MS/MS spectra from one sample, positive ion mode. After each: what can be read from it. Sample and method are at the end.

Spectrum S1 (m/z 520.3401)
+ (up to 4%)	105.1140, 258.1122, 502.3313
++ (4 to 15%)	86.1019, 125.0038, 185.0799, 337.2756 [C21H37O3+]
+++ (15 to 50%)	104.1111, 520.3384 [C26H51NO7P+ (precursor)]
++++ (over 50%)	184.0764 [C12H10NO+]
Assignment: Likely formula C26H50NO7P ([M+H]+, ion C26H51NO7P+). Class: Glycerophospholipids. Retention time: 6.5 min.

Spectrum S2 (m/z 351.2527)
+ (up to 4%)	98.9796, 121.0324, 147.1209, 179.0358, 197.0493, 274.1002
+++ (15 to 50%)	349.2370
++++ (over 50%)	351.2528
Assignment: The ion is C19H36NaO4+. This ion alone may not settle the call. Retention time: 6.6 min.

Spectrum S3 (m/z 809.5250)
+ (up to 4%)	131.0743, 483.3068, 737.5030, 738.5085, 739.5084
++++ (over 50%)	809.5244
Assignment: Ion formula probably C39H78NaO15+. This ion alone may not settle the call. Retention time: 6.6 min.

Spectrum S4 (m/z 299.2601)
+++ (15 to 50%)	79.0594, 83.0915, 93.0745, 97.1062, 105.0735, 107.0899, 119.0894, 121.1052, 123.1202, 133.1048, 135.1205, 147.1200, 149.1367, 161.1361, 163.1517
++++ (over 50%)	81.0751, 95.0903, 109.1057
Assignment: The ion is C18H35O3+. A better scan would help confirm this. Much of the strong signal is not assigned to this ion. Retention time: 6.8 min.

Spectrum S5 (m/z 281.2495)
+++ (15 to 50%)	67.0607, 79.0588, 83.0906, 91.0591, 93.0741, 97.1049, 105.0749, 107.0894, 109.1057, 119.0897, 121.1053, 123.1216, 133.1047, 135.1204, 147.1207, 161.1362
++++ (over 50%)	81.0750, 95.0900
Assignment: The ion is C18H33O2+. A better scan would help confirm this. Much of the strong signal is not assigned to this ion. Retention time: 6.8 min.

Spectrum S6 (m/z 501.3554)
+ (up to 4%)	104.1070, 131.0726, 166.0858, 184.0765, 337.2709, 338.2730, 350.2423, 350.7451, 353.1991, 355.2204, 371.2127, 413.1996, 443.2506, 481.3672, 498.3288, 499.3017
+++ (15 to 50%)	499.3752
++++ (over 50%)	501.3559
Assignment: Ion formula probably C29H50NaO5+. This ion alone may not settle the call. Retention time: 6.8 min.

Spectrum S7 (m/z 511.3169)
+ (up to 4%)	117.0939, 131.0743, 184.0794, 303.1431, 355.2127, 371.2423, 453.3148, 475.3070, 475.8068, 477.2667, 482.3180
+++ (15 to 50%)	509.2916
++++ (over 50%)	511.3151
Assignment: Ion formula probably C26H49NaO6P+. This ion alone may not settle the call. Retention time: 6.9 min.

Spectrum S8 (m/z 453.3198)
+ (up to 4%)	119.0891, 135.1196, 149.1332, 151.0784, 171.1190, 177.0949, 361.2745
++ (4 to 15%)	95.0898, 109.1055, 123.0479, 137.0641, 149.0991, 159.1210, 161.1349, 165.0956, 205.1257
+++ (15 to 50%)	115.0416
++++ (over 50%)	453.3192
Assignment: The ion is C24H46NaO6+. A better scan would help confirm this. Retention time: 6.9 min.

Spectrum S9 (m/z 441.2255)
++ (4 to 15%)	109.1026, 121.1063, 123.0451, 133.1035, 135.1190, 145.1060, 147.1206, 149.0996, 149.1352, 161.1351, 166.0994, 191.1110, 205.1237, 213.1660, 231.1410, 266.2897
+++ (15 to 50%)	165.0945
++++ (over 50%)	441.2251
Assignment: Ion formula probably C24H34NaO6+. A better scan would help confirm this. Retention time: 7.0 min.

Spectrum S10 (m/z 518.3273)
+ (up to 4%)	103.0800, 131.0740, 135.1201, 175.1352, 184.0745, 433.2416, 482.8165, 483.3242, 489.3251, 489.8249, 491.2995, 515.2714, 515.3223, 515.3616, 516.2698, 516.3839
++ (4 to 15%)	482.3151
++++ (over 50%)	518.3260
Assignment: Ion formula probably C26H49NO7P+. A better scan would help confirm this. Retention time: 7.1 min.

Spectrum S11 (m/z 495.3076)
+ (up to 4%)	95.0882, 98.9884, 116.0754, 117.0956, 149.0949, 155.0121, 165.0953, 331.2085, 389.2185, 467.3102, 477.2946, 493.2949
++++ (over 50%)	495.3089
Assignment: Ion formula probably C26H43N2O7+. A better scan would help confirm this. Retention time: 7.2 min.

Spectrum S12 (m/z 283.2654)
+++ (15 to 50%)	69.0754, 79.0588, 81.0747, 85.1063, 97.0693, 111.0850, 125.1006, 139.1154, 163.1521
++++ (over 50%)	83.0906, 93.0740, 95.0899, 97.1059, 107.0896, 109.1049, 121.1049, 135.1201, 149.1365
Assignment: Ion formula probably C18H35O2+. A better scan would help confirm this. Much of the strong signal is not assigned to this ion. Retention time: 7.2 min.

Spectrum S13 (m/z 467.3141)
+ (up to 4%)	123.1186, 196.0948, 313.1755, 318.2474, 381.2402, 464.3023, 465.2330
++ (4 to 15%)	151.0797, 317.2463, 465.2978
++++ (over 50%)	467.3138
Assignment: Ion formula probably C28H44NaO4+. A better scan would help confirm this. Retention time: 7.3 min.

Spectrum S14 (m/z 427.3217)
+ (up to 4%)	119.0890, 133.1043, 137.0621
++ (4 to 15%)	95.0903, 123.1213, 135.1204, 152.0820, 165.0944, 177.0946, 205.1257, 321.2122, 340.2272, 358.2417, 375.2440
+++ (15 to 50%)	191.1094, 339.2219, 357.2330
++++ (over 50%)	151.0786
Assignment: Likely formula C28H42O3 ([M+H]+, ion C28H43O3+). Much of the strong signal is not assigned to this ion. Retention time: 7.3 min.

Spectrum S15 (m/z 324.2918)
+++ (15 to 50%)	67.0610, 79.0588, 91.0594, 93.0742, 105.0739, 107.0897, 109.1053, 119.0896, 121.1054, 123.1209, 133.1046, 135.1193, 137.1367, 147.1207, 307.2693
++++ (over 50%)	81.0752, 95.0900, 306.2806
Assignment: Ion formula probably C20H38NO2+. A better scan would help confirm this. Much of the strong signal is not assigned to this ion. Retention time: 7.3 min.

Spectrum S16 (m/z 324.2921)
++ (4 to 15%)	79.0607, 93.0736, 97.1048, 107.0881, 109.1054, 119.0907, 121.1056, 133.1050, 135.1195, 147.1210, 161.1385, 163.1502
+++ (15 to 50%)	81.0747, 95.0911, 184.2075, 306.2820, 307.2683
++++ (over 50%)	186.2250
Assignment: The ion is C20H38NO2+. Much of the strong signal is not assigned to this ion. Retention time: 7.4 min.

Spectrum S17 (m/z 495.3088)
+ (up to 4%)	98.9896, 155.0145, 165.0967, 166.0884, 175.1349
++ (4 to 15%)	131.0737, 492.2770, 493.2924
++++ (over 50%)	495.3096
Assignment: Ion formula probably C24H48O8P+. A better scan would help confirm this. Retention time: 7.4 min.

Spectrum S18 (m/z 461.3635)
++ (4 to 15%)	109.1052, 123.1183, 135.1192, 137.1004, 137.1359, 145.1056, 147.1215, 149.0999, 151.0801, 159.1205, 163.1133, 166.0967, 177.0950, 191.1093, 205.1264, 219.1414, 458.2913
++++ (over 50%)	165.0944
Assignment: The ion is C29H49O4+. A better scan would help confirm this. Much of the strong signal is not assigned to this ion. Retention time: 7.5 min.

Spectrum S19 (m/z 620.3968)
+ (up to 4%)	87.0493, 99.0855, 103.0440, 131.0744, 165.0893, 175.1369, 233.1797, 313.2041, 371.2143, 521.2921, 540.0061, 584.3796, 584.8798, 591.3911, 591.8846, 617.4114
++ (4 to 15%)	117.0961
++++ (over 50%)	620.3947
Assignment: Losses from the precursor: 2 H2O to 584.3796. Retention time: 7.5 min.

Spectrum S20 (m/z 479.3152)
+ (up to 4%)	166.0957, 187.0400 [C11H7O3+], 191.1093 [C12H15O2+], 205.1254 [C13H17O2+], 231.1404 [C15H19O2+], 328.1967, 396.2600
++ (4 to 15%)	165.0965, 327.1945, 395.2555 [C24H36NaO3+]
++++ (over 50%)	479.3142 [C29H44NaO4+ (precursor)]
Assignment: Likely formula C29H44O4 ([M+Na]+, ion C29H44NaO4+). Retention time: 7.7 min.
Chance of each structure for C29H44O4 [M+Na]+: CC(C)=CC(O)C(O)C(C)=CCCC(C)=CCCC1(C)CCc2c(C)c(O)c(C)c(C)c2O1 (in silico), p=0.08; CC(=CCCC(C)=CCCC1(C)CCc2c(C)c(O)c(C)c(C)c2O1)CCC=C(CO)CO, p=0.04; none of these, p=0.88

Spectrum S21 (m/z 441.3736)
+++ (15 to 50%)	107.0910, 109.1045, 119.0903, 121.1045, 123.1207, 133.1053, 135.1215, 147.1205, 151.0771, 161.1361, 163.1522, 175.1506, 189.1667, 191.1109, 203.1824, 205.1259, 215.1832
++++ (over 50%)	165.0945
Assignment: Ion formula probably C30H49O2+. Much of the strong signal is not assigned to this ion. Retention time: 7.7 min.

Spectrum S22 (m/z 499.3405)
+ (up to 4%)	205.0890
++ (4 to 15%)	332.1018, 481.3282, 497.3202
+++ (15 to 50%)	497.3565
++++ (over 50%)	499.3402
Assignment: Ion formula probably C29H48NaO5+. A better scan would help confirm this. Retention time: 8.2 min.

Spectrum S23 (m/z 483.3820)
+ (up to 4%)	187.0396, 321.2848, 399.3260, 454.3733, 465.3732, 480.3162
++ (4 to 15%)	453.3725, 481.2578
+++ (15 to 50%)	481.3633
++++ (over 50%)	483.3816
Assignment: Ion formula probably C30H52NaO3+. A better scan would help confirm this. Retention time: 8.2 min.

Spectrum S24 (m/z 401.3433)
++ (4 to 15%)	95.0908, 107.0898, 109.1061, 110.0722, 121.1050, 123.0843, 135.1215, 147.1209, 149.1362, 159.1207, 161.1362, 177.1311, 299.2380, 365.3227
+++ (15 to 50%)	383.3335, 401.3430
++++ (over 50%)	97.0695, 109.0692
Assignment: Likely formula C27H44O2 ([M+H]+, ion C27H45O2+). Much of the strong signal is not assigned to this ion. Retention time: 8.2 min.

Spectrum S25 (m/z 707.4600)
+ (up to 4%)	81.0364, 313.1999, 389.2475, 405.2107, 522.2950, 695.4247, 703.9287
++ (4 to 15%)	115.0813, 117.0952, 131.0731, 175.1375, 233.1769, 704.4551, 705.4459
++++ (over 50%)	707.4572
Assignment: Ion formula probably C34H68NaO13+. A better scan would help confirm this. Retention time: 8.2 min.

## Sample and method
Species: Mus musculus
MS platform: impact
Study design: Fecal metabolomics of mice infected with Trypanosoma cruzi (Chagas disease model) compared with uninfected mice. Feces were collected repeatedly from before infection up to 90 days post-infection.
Latitude and longitude as deposited: 32.84 N, 117.26 W
Infection phase: post
Treatment: Trypanosoma cruzi infection (CL+Luc)
Time: day 7 post-infection
Method: LC-MS C18 positive ESI, maXis Impact
Extract: 50% methanol
Health: Chagas disease (infected)
Material: feces
Keywords: Chagas, fecal, Trypanosoma cruzi
